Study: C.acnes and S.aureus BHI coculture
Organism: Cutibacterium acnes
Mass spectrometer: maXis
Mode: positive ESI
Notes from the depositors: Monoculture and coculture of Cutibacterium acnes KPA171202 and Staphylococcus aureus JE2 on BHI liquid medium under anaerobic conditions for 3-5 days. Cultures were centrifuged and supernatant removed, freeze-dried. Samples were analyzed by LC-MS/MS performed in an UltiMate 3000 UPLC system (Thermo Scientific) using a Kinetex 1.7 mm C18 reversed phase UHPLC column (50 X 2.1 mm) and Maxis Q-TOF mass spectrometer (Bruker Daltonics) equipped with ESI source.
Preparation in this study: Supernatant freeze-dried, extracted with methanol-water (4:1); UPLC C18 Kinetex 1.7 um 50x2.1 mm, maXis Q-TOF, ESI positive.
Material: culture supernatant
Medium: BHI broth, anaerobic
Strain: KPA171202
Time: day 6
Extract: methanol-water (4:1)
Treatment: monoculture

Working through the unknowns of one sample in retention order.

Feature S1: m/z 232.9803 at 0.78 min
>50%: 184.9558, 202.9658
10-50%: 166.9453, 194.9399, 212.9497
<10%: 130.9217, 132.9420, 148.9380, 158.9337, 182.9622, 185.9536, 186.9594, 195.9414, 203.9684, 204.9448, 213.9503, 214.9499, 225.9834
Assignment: Likely inorganic or metal-containing ion.

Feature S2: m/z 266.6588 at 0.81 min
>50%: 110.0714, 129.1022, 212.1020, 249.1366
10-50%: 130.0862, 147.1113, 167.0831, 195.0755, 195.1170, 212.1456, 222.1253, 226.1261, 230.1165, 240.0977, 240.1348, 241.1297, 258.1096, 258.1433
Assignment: No confident match or formula.

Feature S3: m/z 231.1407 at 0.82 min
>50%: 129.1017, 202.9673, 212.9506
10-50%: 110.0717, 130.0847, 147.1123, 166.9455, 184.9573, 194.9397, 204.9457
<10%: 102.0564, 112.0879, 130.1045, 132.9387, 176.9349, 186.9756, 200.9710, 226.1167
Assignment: Small ions: 147.1123 C6H15N2O2+.

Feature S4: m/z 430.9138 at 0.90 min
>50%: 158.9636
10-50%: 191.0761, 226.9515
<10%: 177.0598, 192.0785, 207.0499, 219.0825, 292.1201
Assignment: Likely salt cluster ion: C6O6F9Na4+.

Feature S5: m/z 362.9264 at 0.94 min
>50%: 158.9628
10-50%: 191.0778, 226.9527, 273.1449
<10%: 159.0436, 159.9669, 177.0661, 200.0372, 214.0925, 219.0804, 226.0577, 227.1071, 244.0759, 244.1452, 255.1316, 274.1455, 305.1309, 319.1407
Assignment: Likely salt cluster ion: C5HO6F6Na4+. This scan alone may not settle the call.

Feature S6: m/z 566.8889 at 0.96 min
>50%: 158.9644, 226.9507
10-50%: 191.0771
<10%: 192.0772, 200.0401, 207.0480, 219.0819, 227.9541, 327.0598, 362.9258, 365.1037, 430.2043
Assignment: Likely inorganic or metal-containing ion. This scan alone may not settle the call.

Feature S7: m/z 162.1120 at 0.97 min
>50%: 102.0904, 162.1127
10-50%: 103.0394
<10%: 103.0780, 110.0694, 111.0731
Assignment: Mass differences fit C3H9N to 103.0394, C2H4O2 to 102.0904. Tentative composition C7H16NO3+. This spectrum alone may not be enough to confirm it.

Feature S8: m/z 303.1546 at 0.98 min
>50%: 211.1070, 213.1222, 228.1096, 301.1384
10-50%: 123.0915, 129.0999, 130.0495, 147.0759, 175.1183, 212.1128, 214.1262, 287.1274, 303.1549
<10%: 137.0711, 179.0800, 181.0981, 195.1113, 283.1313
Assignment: Mass differences fit C6H12O6 to 123.0915. Tentative composition C13H23N2O6+. This spectrum alone may not be enough to confirm it.
Chance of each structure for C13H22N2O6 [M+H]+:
- Mycosporine glutaminol, COC1=C(NC(CO)CCC(N)=O)CC(O)(CO)CC1=O 34%
- Mycosporine-ornithine, COC1=C(NCCCC(N)C(=O)O)CC(O)(CO)CC1=O 4%
- other 62%

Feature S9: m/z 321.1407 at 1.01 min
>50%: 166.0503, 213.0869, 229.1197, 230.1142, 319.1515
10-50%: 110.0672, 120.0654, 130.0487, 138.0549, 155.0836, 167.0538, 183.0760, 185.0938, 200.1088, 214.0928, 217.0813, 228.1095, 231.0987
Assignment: Small ions: 138.0549 C7H8NO2+, 130.0487 C5H8NO3+, 120.0654 C4H10NO3+.

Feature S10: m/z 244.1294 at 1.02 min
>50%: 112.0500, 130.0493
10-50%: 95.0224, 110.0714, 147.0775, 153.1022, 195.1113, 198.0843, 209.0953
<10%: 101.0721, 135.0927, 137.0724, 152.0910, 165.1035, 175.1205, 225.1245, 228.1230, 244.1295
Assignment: Likely Pro-Gln, NC(=O)CCC(NC(=O)C1CCCN1)C(=O)O or a close isomer (C10H17N3O4, [M+H]+). Class: Carboxylic acids and derivatives. This scan alone may not settle the call.
Chance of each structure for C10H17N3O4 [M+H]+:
- Pro-Gln, NC(=O)CCC(NC(=O)C1CCCN1)C(=O)O 37%
- other 63%

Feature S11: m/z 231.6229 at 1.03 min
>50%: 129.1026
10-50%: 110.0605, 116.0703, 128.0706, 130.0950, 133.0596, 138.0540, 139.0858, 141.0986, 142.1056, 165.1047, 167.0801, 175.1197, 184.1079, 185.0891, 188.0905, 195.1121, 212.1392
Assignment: Not annotated.

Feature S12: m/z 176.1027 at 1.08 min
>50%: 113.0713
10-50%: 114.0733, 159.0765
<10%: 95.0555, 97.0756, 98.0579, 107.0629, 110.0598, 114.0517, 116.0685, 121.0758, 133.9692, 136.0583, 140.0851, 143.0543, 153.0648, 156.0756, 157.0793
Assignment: Mass differences fit NH3 to 159.0765. Tentative composition C6H14N3O3+. Another ion of the same compound would help confirm this.

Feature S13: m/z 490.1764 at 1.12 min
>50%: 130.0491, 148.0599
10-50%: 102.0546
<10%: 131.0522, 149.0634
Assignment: Likely magnesium adduct ion: MgC17H30N4O11+.

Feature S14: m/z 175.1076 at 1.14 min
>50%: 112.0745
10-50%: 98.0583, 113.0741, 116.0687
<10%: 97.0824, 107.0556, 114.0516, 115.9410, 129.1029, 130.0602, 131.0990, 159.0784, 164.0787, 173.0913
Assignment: Tentative composition C7H15N2O3+. This scan alone may not settle the call.

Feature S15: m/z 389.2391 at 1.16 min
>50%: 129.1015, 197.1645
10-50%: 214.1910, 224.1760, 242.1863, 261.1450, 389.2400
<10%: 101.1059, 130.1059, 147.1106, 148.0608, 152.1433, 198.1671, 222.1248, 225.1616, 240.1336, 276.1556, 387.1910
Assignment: Tentatively Lys-Ile-Glu, CCC(C)C(NC(=O)C(N)CCCCN)C(=O)NC(CCC(=O)O)C(=O)O or a related isomer (C17H32N4O6, [M+H]+). Class: Polypeptides.
Chance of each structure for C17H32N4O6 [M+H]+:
- Lys-Leu-Glu, CC(C)CC(NC(=O)C(N)CCCCN)C(=O)NC(CCC(=O)O)C(=O)O 8%
- Lys-Ile-Glu, CCC(C)C(NC(=O)C(N)CCCCN)C(=O)NC(CCC(=O)O)C(=O)O 6%
- other 86%

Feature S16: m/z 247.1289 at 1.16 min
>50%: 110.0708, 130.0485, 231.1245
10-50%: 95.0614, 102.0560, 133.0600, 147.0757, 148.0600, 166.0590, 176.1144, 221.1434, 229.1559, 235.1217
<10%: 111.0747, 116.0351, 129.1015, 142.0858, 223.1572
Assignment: Tentative composition C10H19N2O5+. This scan alone may not settle the call.

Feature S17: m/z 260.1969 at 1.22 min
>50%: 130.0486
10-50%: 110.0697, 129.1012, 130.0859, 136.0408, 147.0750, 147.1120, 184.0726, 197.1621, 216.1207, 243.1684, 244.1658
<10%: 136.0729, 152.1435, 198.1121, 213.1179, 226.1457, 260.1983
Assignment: Likely formula C12H25N3O3 ([M+H]+, ion C12H26N3O3+). Class: Carboxylic acids and derivatives.

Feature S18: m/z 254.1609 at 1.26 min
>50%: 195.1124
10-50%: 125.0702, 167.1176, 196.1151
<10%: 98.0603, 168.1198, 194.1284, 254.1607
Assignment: Tentatively Verpacamide A, NC(N)=NCCCC1NC(=O)C2CCCN2C1=O or a related isomer (C11H19N5O2, [M+H]+). Class: Carboxylic acids and derivatives.
Chance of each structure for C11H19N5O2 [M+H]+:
- Verpacamide A, NC(N)=NCCCC1NC(=O)C2CCCN2C1=O 59%
- other 41%

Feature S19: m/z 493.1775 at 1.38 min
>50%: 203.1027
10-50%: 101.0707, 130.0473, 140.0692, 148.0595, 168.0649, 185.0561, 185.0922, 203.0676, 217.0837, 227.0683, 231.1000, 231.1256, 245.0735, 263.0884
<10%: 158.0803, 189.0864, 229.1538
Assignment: Likely formula C18H28N4O12 ([M+H]+, ion C18H29N4O12+). This scan alone may not settle the call.
Chance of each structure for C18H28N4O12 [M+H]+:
- CC(O)C(N)C(=O)NC(CCC(=O)O)C(=O)NC(CC(=O)O)C(=O)NC(CCC(=O)O)C(=O)O (in silico) 10%
- other 90%

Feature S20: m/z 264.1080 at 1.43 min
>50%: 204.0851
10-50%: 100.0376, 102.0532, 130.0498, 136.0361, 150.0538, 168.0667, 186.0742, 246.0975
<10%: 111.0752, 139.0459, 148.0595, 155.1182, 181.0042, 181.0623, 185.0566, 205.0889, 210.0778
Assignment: Mass differences fit H2O to 246.0975, C2H4O2 to 204.0851. Likely formula C10H17NO7 ([M+H]+, ion C10H18NO7+). This scan alone may not settle the call.

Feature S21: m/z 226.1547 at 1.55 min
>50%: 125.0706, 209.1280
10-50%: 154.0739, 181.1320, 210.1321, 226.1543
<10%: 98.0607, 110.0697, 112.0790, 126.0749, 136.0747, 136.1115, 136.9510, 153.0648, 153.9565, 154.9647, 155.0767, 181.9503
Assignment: Mass differences fit NH3 to 209.1280, CH3NO to 181.1320. Tentative composition C11H20N3O2+. This scan alone may not settle the call.

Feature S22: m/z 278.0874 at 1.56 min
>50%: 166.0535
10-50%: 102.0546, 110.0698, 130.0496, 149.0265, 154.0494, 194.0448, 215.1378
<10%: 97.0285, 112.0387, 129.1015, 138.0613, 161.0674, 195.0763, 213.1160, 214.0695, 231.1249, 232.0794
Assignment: Mass differences fit C6H8O6 to 102.0546. Tentative composition C10H16NO8+. Another ion of the same compound would help confirm this. Some main peaks are unassigned, so the spectrum may be mixed.

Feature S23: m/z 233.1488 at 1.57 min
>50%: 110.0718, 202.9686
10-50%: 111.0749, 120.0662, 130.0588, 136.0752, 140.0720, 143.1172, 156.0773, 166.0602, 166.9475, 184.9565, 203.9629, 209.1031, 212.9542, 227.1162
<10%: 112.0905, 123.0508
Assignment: Small ions: 143.1172 C7H15N2O+.

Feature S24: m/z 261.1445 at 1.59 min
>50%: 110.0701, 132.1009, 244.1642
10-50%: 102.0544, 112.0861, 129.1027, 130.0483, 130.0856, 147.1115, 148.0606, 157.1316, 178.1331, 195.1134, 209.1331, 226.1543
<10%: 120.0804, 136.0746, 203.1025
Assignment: Mass differences fit C5H7NO3 to 132.1009, C5H8O4 to 129.1027. The ion is C11H21N2O5+. This scan alone may not settle the call.

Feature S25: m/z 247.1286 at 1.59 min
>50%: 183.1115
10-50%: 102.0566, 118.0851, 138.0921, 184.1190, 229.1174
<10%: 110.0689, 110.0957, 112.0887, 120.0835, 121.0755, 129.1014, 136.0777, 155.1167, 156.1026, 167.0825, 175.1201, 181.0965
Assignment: Mass differences fit H2O to 229.1174, CH2O2 + H2O to 183.1115, C5H7NO3 to 118.0851. Tentatively H-glu-val-oh, CC(C)C(NC(=O)C(N)CCC(=O)O)C(=O)O or a related isomer (C10H18N2O5, [M+H]+). Class: Carboxylic acids and derivatives.
Chance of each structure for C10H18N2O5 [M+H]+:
- H-glu-val-oh, CC(C)C(NC(=O)C(N)CCC(=O)O)C(=O)O 59%
- other 41%
